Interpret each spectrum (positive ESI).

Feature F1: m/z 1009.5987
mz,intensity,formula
284.2109,8,
319.0430,7,
347.0746,9,
356.2148,7,
363.2284,7,
367.2501,11,
369.2733,7,
392.1758,7,
399.0679,8,
406.2528,6,
467.2819,8,
509.2686,8,
518.2415,8,
561.2216,10,
565.3076,9,
638.4186,9,
645.3976,6,
652.2518,7,
664.1903,7,
664.2313,6,C33H39NNaO12+
711.5660,7,
822.3109,7,
928.9510,9,
946.9449,7,
947.5341,11,
948.4951,8,
958.8826,10,
1009.5909,100,C50H82N8NaO12+ (precursor)
Result: Likely formula C50H82N8O12 ([M+Na]+, ion C50H82N8NaO12+). Likely class: Carboxylic acids and derivatives. This ion alone may not settle the call. Confidence 0.84. tR 215 s.

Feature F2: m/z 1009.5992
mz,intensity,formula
133.9798,2,
157.0938,2,
257.9125,2,
295.1457,2,
299.1904,2,
361.1910,2,
401.2303,3,
409.2394,2,
469.2922,2,
493.2413,2,
513.2791,2,
546.3146,2,
558.2981,2,
562.2791,2,
563.2753,2,
642.3631,2,
669.3819,2,
679.0046,2,
698.0771,2,
724.4036,2,
768.0967,2,
819.3753,2,
826.7126,2,
987.6068,2,
991.5743,2,C50H80N8NaO11+ (H2O lost)
992.5731,2,C50H79N7NaO12+ (NH3 lost)
1007.5629,2,
1009.5950,100,C50H82N8NaO12+ (precursor)
Result: Likely formula C50H82N8O12 ([M+Na]+, ion C50H82N8NaO12+). Likely class: Carboxylic acids and derivatives. This ion alone may not settle the call. Confidence 0.90. tR 223 s.

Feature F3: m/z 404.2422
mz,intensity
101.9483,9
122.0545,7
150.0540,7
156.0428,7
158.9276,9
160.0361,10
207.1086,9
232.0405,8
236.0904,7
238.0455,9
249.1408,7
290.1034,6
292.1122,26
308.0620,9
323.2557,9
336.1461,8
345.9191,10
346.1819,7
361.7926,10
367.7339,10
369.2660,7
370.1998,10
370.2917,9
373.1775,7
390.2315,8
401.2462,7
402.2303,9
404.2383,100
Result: Tentative composition C21H35NNaO5+. This ion alone may not settle the call. tR 262 s.

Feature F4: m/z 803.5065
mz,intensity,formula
152.0705,3,
166.0862,5,C9H12NO2+
222.1069,7,
236.0901,5,
292.1142,3,
306.1289,33,
307.1336,4,
308.1353,3,
404.2405,100,
405.2439,23,
406.2547,17,
407.2593,5,
408.2361,11,
422.2498,46,
423.2540,9,
Result: Tentative composition C42H72N2NaO11+. This ion alone may not settle the call. Confidence 0.87. tR 272 s.

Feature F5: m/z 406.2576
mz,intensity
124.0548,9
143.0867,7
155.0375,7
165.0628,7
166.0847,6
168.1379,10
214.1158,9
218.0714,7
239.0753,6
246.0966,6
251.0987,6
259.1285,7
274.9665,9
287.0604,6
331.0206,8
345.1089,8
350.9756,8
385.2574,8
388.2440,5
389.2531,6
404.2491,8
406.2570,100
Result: Tentative composition C21H37NNaO5+. This ion alone may not settle the call. tR 303 s.

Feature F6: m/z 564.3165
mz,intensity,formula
194.0775,2,C8H13NNaO3+
222.0719,2,C9H13NNaO4+
252.1217,2,
281.0959,1,
282.1032,2,
308.1448,5,
322.1255,2,
324.1378,2,C14H23NNaO6+
325.1418,1,
336.1412,7,
342.2024,2,C19H29NNaO3+
360.2144,4,
361.2135,1,
376.2090,3,
378.2246,5,
379.2269,1,
380.1677,2,
408.1607,5,C18H27NNaO8+
409.1646,2,
474.2830,6,
490.2776,2,
491.2772,2,
492.2922,8,
493.2950,2,
546.3006,2,C28H45NNaO8+ (H2O lost)
547.3030,2,
562.2988,36,
564.3143,100,C28H47NNaO9+ (precursor)
Result: Tentative composition C28H47NNaO9+. Confidence 0.51. tR 382 s.

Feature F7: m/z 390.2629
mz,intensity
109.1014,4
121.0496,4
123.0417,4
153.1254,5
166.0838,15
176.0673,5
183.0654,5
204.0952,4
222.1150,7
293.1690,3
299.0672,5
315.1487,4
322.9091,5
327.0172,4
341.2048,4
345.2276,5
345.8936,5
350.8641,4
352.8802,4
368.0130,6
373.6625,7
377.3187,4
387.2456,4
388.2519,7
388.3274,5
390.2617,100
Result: Tentative composition C21H37NNaO4+. tR 418 s.

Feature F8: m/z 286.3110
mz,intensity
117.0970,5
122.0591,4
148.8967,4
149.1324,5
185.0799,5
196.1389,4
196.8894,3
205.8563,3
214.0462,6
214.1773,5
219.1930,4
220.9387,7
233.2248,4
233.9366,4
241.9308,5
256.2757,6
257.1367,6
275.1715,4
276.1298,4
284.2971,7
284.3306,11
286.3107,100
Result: Composition C18H40NO+; not identified further. A better scan would help confirm this. tR 469 s.

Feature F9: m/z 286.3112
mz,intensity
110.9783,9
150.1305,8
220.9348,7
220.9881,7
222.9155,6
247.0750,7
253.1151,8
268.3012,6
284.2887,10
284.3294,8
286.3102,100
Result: Composition C18H40NO+; not identified further. A better scan would help confirm this. tR 534 s.

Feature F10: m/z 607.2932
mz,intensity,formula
209.1186,4,C12H17O3+
267.1711,4,
276.9371,4,
330.2426,4,
336.9495,4,
369.2127,3,
419.2166,4,
446.2054,4,C26H28N3O4+
447.2242,11,C27H31N2O4+
448.2319,3,C31H30NO2+
460.2300,5,C32H30NO2+
462.2410,4,
489.2486,4,
507.2951,4,
519.2420,5,C32H31N4O3+ (C4H8O2 lost)
533.2537,14,C33H33N4O3+ (C3H6O2 lost)
534.2478,14,
535.2724,15,C33H35N4O3+ (C3H4O2 lost)
535.3362,4,
536.2723,5,
537.2661,8,
549.3334,4,
550.2640,6,
579.3021,5,C35H39N4O4+ (CO lost)
602.6856,4,
603.4013,4,
604.4090,6,
607.2925,100,C36H39N4O5+ (precursor)
Result: Tentative composition C36H39N4O5+. This ion alone may not settle the call. Confidence 0.54. tR 550 s.

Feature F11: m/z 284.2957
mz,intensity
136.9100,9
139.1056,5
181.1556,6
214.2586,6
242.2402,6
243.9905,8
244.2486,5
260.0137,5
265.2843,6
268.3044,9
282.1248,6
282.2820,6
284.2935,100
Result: Tentative composition C18H38NO+. A better scan would help confirm this. tR 550 s.

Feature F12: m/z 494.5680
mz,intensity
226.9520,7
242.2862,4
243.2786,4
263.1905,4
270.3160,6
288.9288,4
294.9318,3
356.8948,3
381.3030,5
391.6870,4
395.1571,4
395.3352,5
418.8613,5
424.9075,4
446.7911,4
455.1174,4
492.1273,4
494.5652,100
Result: Tentative composition C34H72N+. A better scan would help confirm this. tR 564 s.

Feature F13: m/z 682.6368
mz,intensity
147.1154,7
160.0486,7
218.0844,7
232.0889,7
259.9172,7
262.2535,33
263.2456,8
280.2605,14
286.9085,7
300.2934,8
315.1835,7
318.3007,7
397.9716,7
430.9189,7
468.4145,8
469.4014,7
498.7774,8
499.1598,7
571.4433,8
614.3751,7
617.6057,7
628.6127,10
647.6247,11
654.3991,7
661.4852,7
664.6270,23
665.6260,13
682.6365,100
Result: Tentative composition C42H84NO5+. tR 570 s.

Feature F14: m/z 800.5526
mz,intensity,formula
157.1238,1,C9H17O2+
158.9664,1,
226.9557,2,
235.1863,1,
274.0237,1,
309.0727,1,
340.2833,2,C20H38NO3+
341.2820,1,C24H37O+
382.3127,4,C26H40NO+
385.3210,1,
386.9754,1,
435.1691,1,
441.2971,3,
447.3688,1,C25H51O6+
487.2177,1,C23H35O11+
489.2319,1,C23H37O11+
518.3378,1,C26H48NO9+
549.2685,1,
615.0077,1,
624.5148,24,C37H70NO6+
625.5219,10,C41H69O4+
625.6954,1,
626.5212,7,C40H68NO4+
666.5266,1,C39H72NO7+
668.5590,2,
705.6285,1,
795.5213,1,
800.5501,100,C43H78NO12+ (precursor)
Result: Tentative composition C43H78NO12+. This ion alone may not settle the call. Confidence 0.71. tR 584 s.

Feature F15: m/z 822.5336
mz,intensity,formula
147.0783,7,C8H12NaO+
160.9925,8,CH5O9+
189.0049,7,
278.0612,6,
280.8928,6,
303.0767,6,
320.8665,8,
382.3069,10,
420.2643,7,
466.5294,8,C32H68N+
481.3486,6,
494.5732,6,
497.3036,6,C25H46NaO8+
534.3089,11,C27H45NNaO8+
567.3266,6,
580.3664,7,
596.2959,11,
597.2958,9,
624.5260,6,
657.2749,6,
666.5297,12,
688.6118,8,
690.5991,7,
691.7973,6,
761.3936,7,
805.5330,9,
818.5749,6,
822.5306,100,C43H77NNaO12+ (precursor)
Result: Tentative composition C43H77NNaO12+. This ion alone may not settle the call. Confidence 0.67. tR 584 s.

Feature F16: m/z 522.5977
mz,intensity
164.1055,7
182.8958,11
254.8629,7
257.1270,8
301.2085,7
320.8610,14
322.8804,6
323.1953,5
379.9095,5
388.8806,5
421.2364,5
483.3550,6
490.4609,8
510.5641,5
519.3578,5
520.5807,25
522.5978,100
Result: Tentative composition C36H76N+. tR 627 s.

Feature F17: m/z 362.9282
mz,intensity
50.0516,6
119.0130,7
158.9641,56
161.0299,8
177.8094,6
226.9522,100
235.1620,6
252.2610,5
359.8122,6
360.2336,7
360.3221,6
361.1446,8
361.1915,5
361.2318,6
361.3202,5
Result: Likely inorganic or metal-containing ion. Confidence 0.80. tR 640 s.

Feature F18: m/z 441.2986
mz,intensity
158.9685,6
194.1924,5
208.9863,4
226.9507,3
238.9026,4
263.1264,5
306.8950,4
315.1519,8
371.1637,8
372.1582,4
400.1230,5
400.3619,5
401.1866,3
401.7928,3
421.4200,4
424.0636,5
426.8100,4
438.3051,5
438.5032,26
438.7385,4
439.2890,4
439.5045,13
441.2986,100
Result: Tentative composition C26H42NaO4+. A better scan would help confirm this. tR 646 s.

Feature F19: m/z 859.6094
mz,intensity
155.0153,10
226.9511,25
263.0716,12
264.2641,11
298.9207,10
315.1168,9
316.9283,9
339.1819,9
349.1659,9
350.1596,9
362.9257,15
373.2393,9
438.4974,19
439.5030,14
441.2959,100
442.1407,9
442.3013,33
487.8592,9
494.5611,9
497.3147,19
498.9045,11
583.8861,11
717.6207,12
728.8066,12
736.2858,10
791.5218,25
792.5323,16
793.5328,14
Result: Composition C52H84NaO8+; not identified further. A better scan would help confirm this. tR 652 s.

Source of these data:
Species: Cyanobacteria
Acquired on: maXis
Preparation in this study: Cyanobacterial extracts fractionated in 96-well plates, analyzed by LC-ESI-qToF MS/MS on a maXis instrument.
Method: LC-ESI-qToF MS/MS, maXis
Project: Cyanobacteria
